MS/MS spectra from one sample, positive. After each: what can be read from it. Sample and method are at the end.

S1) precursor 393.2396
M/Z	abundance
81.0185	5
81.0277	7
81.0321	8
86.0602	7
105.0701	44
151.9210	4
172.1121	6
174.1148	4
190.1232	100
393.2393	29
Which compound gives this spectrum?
Low-mass fragments fit 172.1121 C12H14N+, 105.0701 C8H9+, 86.0602 C4H8NO+. Candidate ion formulas, none certain: C21H33N2O5+ 0.18. RT = 1.7 min

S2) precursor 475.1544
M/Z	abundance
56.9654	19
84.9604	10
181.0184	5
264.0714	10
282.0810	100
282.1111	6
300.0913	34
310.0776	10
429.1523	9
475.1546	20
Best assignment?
Candidate ion formulas, none certain: C25H29Cl2N2O3+ 0.09. RT = 3.4 min

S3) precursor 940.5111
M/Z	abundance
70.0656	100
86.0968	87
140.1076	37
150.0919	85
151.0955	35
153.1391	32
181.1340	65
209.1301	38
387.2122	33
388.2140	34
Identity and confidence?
Low-mass fragments fit 153.1391 C9H17N2+, 150.0919 C9H12NO+, 140.1076 C8H14NO+, 86.0968 C5H12N+, 70.0656 C4H8N+. Commonly read as 86.0968 (leucine or isoleucine immonium), 70.0656 (proline immonium), though other structures fit. RT = 4.5 min

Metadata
Organism or sample type: Cyanobacteria
Mass spectrometer: Q Exactive
Preparation in this study: Crude extract and SPE fractions of cyanobacterium; C18 Kinetex 100 x 2.1 mm 1.6 um column; Q Exactive positive mode data-dependent MS2 with varying top-N; 5 uL injection.
Run details: method: Q Exactive positive, data-dependent top 15
Study: Cyanobacteria 2286 metabolomics on Q Exactive
Tags: Cyanobacteria
